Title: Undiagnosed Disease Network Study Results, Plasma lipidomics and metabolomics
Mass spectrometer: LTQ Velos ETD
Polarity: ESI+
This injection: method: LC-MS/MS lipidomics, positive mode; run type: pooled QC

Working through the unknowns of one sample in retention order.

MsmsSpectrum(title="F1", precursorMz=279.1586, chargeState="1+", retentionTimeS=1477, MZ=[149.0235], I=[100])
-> Ion C16H23O4+, likely [M+H]+ of C16H22O4; structure open. Likely class: Benzene and substituted derivatives.
Chance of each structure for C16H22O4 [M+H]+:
- Dibutyl phthalate, CCCCOC(=O)c1ccccc1C(=O)OCCCC 27%
- Diisobutyl phthalate, CC(C)COC(=O)c1ccccc1C(=O)OCC(C)C 7%
- Octyl hydrogen phthalate, CCCCCCCCOC(=O)c1ccccc1C(=O)O 6%
- something else 60%
Peaks:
- 149.0235: C8H5O3+

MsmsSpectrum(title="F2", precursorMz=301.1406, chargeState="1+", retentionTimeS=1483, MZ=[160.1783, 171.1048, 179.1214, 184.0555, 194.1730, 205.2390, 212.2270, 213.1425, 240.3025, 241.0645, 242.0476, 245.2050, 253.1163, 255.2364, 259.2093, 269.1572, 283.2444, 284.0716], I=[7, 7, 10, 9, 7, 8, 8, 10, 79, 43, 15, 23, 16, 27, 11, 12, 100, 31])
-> The ion is C16H22NaO4+. Another ion of the same compound would help confirm this. Some main peaks are unassigned, so the spectrum may be mixed.

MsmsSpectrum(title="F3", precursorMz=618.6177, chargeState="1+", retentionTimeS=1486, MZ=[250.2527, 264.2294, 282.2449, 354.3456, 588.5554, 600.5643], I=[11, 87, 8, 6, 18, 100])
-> The ion is C41H80NO2+. A better scan would help confirm this. Some main peaks are unassigned, so the spectrum may be mixed.

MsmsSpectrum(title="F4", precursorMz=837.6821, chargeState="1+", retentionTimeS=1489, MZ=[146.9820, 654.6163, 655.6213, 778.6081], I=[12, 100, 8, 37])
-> Probably SM 42:1;O2, C47H95N2O6P, as [M+Na]+.
Peaks:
- 778.6081: C44H86NNaO6P+
- 146.9820: C2H5NaO4P+

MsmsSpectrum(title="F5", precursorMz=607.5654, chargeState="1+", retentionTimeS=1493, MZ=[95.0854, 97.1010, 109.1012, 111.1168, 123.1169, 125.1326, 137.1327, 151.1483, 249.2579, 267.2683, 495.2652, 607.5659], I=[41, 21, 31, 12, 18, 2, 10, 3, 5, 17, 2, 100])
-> The ion is C39H75O4+.
Peaks:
- 607.5659: C39H75O4+ (precursor)
- 267.2683: C18H35O+
- 249.2579: C18H33+
- 151.1483: C11H19+
- 137.1327: C10H17+
- 125.1326: C9H17+
- 123.1169: C9H15+
- 111.1168: C8H15+
- 109.1012: C8H13+
- 97.1010: C7H13+
- 95.0854: C7H11+

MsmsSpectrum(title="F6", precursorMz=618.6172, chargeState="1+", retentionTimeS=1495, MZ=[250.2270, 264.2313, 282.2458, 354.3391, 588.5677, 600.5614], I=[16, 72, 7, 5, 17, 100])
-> The ion is C41H80NO2+. A better scan would help confirm this.

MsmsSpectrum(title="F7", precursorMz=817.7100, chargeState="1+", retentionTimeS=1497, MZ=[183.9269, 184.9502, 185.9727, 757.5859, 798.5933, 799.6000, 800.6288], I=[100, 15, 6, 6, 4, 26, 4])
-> Tentative composition C47H96N2O6P+. The selected precursor is its M+2 isotope peak.

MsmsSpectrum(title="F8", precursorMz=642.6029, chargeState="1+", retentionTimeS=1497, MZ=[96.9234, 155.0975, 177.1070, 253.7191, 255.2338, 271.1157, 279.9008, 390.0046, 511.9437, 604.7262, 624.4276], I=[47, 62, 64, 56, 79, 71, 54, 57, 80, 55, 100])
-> Tentative composition C39H80NO5+.

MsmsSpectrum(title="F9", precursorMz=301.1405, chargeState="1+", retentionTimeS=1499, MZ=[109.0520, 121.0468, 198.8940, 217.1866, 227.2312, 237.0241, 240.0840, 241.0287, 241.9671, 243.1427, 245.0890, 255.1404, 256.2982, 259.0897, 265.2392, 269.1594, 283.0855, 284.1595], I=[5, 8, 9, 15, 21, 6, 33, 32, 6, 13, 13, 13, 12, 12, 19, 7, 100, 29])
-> The ion is C16H22NaO4+. Another ion of the same compound would help confirm this. Some main peaks are unassigned, so the spectrum may be mixed.

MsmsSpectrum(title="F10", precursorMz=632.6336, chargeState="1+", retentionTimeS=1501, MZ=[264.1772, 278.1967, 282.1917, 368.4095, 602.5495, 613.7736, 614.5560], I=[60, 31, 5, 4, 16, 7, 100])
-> Tentative composition C42H82NO2+. A better scan would help confirm this. Some main peaks are unassigned, so the spectrum may be mixed.

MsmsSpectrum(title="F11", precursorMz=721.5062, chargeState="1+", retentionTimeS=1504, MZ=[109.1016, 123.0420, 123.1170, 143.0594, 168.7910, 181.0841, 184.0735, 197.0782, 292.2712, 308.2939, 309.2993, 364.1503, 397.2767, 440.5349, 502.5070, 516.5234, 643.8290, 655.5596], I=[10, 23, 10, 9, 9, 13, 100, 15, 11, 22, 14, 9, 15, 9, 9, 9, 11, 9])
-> Low-mass fragments fit 123.1170 C9H15+, 109.1016 C8H13+.

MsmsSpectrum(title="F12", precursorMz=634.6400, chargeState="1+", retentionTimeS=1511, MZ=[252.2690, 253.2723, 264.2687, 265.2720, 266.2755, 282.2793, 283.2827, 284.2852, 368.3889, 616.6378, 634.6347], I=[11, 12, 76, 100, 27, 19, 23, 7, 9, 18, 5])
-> Tentative composition C42H82NO2+. The selected precursor is its M+2 isotope peak.

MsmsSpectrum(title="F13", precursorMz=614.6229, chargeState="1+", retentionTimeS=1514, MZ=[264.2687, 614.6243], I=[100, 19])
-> A weak lead: Cer 42:1;O2, C42H83NO3, [M+H-2H2O]+.
Peaks:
- 614.6243: C42H80NO+ (precursor)
- 264.2687: C18H34N+

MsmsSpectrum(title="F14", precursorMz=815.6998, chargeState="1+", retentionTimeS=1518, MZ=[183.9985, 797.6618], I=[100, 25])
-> Tentative composition C47H96N2O6P+. A better scan would help confirm this.

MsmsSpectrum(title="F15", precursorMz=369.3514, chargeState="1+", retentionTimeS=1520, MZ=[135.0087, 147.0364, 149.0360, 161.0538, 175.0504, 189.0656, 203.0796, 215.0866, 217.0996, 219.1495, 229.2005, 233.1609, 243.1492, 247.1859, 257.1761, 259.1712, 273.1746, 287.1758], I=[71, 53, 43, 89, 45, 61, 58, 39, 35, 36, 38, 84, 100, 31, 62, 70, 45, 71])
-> The ion is C27H45+. A better scan would help confirm this. Some main peaks are unassigned, so the spectrum may be mixed.

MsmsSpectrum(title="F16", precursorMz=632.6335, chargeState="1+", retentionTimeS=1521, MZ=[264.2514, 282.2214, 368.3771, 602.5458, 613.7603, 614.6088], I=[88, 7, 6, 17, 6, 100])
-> The ion is C42H82NO2+. A better scan would help confirm this. Some main peaks are unassigned, so the spectrum may be mixed.

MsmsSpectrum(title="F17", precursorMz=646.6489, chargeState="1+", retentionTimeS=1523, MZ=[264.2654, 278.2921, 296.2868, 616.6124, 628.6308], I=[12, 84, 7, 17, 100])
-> Tentative composition C43H84NO2+. A better scan would help confirm this.

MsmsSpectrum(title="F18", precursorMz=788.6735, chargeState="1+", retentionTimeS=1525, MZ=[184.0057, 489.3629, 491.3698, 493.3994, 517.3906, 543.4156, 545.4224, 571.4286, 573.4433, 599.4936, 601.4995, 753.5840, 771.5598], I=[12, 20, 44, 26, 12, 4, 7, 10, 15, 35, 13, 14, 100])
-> The ion is C49H90NO6+. A better scan would help confirm this. Some main peaks are unassigned, so the spectrum may be mixed.

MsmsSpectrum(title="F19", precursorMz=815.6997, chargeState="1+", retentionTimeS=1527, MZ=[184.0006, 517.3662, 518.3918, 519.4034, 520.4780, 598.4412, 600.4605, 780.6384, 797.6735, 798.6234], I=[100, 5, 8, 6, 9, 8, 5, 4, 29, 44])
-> A weak lead: SM 42:1;O2, C47H95N2O6P, [M+H]+.
Peaks:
- 517.3662: C28H54O6P+
- 184.0006: C3H7NO6P+

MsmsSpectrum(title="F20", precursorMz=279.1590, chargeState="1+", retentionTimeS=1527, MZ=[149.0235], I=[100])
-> Ion C16H23O4+, likely [M+H]+ of C16H22O4; structure open. Likely class: Benzene and substituted derivatives.
Chance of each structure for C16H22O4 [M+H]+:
- Dibutyl phthalate, CCCCOC(=O)c1ccccc1C(=O)OCCCC 27%
- Diisobutyl phthalate, CC(C)COC(=O)c1ccccc1C(=O)OCC(C)C 5%
- Octyl hydrogen phthalate, CCCCCCCCOC(=O)c1ccccc1C(=O)O 5%
- something else 63%
Peaks:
- 149.0235: C8H5O3+

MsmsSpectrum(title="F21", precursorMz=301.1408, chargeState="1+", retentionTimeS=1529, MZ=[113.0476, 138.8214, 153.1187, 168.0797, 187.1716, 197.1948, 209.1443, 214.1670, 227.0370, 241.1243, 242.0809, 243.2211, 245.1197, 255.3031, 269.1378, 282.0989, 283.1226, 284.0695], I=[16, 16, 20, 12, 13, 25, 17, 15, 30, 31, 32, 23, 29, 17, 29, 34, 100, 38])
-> Tentative composition C16H22NaO4+. A better scan would help confirm this. Some main peaks are unassigned, so the spectrum may be mixed.

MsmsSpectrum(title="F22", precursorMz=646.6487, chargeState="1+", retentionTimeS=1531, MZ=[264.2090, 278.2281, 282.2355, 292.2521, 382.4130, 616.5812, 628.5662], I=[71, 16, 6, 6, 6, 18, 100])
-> The ion is C43H84NO2+. A better scan would help confirm this. Some main peaks are unassigned, so the spectrum may be mixed.

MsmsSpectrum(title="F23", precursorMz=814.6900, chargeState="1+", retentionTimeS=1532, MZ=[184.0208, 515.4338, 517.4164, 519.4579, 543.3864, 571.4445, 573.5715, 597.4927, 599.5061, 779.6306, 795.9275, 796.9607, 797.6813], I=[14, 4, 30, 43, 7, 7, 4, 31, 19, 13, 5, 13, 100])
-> Tentative composition C51H92NO6+. A better scan would help confirm this.

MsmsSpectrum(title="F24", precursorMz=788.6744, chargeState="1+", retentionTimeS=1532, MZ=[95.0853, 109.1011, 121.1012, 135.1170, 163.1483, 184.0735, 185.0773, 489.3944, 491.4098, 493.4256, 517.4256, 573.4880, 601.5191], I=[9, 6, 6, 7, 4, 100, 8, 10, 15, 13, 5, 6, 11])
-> Low-mass fragments fit 135.1170 C10H15+, 121.1012 C9H13+, 109.1011 C8H13+, 95.0853 C7H11+.

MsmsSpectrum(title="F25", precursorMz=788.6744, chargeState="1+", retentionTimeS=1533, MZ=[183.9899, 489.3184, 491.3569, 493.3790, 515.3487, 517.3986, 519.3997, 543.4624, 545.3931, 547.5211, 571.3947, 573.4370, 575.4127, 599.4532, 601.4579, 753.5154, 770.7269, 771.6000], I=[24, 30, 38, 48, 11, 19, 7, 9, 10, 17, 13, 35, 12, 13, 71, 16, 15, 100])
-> The ion is C49H90NO6+. A better scan would help confirm this. Some main peaks are unassigned, so the spectrum may be mixed.
